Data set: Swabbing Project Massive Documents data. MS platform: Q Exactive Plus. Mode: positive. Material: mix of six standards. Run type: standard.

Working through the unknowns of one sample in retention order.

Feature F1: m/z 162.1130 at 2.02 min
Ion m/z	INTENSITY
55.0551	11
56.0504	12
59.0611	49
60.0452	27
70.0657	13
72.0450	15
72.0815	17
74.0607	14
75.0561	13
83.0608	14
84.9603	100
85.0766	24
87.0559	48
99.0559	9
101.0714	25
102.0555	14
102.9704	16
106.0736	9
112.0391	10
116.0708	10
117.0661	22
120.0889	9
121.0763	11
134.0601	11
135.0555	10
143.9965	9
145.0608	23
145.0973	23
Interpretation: The ion is C7H16NO3+. Some main peaks are unassigned, so the spectrum may be mixed.

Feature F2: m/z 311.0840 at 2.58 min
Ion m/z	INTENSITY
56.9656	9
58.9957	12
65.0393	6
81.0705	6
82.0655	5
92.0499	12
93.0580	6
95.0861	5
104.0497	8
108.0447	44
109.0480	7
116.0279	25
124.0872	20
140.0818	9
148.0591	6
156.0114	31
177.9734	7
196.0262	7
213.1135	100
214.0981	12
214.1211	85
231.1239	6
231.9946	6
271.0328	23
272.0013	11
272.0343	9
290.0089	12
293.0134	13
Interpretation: Best ion formula, uncertain: C12H15N4O4S+. This scan alone may not settle the call. Confidence 0.65.
Assigned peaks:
- m/z 58.9957 C2H3S+
- m/z 65.0393 C5H5+
- m/z 81.0705 C6H9+
- m/z 82.0655 C5H8N+
- m/z 92.0499 C6H6N+
- m/z 95.0861 C7H11+
- m/z 104.0497 C7H6N+
- m/z 108.0447 C6H6NO+
- m/z 116.0279 C3H6N3S+
- m/z 124.0872 C6H10N3+
- m/z 140.0818 C6H10N3O+
- m/z 156.0114 C6H6NO2S+
- m/z 213.1135 C12H13N4+ (H2O4S lost)
- m/z 214.0981 C12H12N3O+ (H3NO3S lost)
- m/z 214.1211 C12H14N4+•
- m/z 231.1239 C12H15N4O+ (SO3 lost)

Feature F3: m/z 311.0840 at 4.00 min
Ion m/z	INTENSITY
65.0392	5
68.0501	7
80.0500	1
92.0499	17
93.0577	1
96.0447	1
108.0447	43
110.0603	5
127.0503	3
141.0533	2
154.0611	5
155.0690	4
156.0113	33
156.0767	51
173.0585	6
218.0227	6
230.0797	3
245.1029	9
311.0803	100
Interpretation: Likely Sulfadimethoxine, COc1cc(NS(=O)(=O)c2ccc(N)cc2)nc(OC)n1 (C12H14N4O4S, [M+H]+). Class: Benzene and substituted derivatives. Confidence 0.78.
Assigned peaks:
- m/z 65.0392 C5H5+
- m/z 68.0501 C4H6N+
- m/z 92.0499 C6H6N+
- m/z 108.0447 C6H6NO+
- m/z 110.0603 C6H8NO+
- m/z 127.0503 C5H7N2O2+
- m/z 154.0611 C6H8N3O2+
- m/z 156.0113 C6H6NO2S+
- m/z 156.0767 C6H10N3O2+
- m/z 173.0585 C9H7N3O+•
- m/z 218.0227 C6H8N3O4S+ (C6H7N lost)
- m/z 245.1029 C12H13N4O2+ (H2O2S lost)
- m/z 311.0803 C12H15N4O4S+ precursor
Ranked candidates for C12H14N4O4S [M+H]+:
- Sulfadimethoxine, COc1cc(NS(=O)(=O)c2ccc(N)cc2)nc(OC)n1 0.78
- sulphamoprine, COc1cc(OC)nc(NS(=O)(=O)c2ccc(N)cc2)n1 0.09
- Sulfadoxine, COc1ncnc(NS(=O)(=O)c2ccc(N)cc2)c1OC 0.05
- not listed 0.08

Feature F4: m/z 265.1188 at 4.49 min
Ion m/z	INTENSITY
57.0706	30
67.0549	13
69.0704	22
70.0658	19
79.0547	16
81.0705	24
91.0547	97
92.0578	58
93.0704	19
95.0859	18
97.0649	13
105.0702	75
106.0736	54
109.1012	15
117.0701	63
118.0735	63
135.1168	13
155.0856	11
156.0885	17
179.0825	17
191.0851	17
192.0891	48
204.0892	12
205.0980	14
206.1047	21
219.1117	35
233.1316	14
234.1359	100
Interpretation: Best ion formula, uncertain: C13H17N2O4+. Confidence 0.51.
Assigned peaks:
- m/z 57.0706 C4H9+
- m/z 67.0549 C5H7+
- m/z 69.0704 C5H9+
- m/z 70.0658 C4H8N+
- m/z 79.0547 C6H7+
- m/z 81.0705 C6H9+
- m/z 91.0547 C7H7+
- m/z 93.0704 C7H9+
- m/z 95.0859 C7H11+
- m/z 97.0649 C6H9O+
- m/z 105.0702 C8H9+
- m/z 109.1012 C8H13+
- m/z 117.0701 C9H9+
- m/z 135.1168 C10H15+
- m/z 155.0856 C12H11+
- m/z 179.0825 C9H11N2O2+ (C4H6O2 lost)
- m/z 192.0891 C10H12N2O2+•
- m/z 204.0892 C11H12N2O2+•
- m/z 205.0980 C11H13N2O2+ (C2H4O2 lost)
- m/z 206.1047 C11H14N2O2+•
- m/z 219.1117 C12H15N2O2+ (CH2O2 lost)

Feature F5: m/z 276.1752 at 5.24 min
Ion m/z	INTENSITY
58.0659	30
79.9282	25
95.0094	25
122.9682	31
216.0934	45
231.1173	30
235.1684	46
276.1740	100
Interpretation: The ion is C20H22N+.

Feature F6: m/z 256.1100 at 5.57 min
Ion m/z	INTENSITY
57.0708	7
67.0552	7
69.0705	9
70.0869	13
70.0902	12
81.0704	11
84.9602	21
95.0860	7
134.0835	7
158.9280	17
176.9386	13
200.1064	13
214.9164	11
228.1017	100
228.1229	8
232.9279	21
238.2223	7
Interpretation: Fragments with one fitting formula: 95.0860 C7H11+, 81.0704 C6H9+, 69.0705 C5H9+, 67.0552 C5H7+, 57.0708 C4H9+. Tentative formulas, best first: C14H14N3O2+, score 0.14.

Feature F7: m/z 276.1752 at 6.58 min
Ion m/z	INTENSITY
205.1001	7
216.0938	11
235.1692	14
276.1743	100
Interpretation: The ion is C20H22N+. Confidence 0.92.
Assigned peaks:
- m/z 205.1001 C16H13+ (C4H9N lost)
- m/z 216.0938 C17H12+•
- m/z 276.1743 C20H22N+ precursor

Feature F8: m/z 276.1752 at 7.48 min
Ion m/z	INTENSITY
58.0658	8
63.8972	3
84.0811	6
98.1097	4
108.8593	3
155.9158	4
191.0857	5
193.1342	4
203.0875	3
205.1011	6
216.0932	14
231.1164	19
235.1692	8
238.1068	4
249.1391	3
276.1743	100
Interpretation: Likely cyclobenzaprine, CN(C)CCC=C1c2ccccc2C=Cc2ccccc21 (C20H21N, [M+H]+). Class: Dibenzocycloheptenes. Confidence 0.71.
Assigned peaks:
- m/z 58.0658 C3H8N+ dimethyliminium
- m/z 84.0811 C5H10N+
- m/z 191.0857 C15H11+ (C5H11N lost)
- m/z 205.1011 C16H13+ (C4H9N lost)
- m/z 216.0932 C17H12+•
- m/z 231.1164 C18H15+ (C2H7N lost)
- m/z 276.1743 C20H22N+ precursor
Ranked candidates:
- cyclobenzaprine, CN(C)CCC=C1c2ccccc2C=Cc2ccccc21 as [M+H]+ 0.71
- E-10-Hydroxyamitriptyline, CN(C)CCC=C1c2ccccc2CC(O)c2ccccc21 as [M+H-H2O]+ 0.04
- not listed 0.25
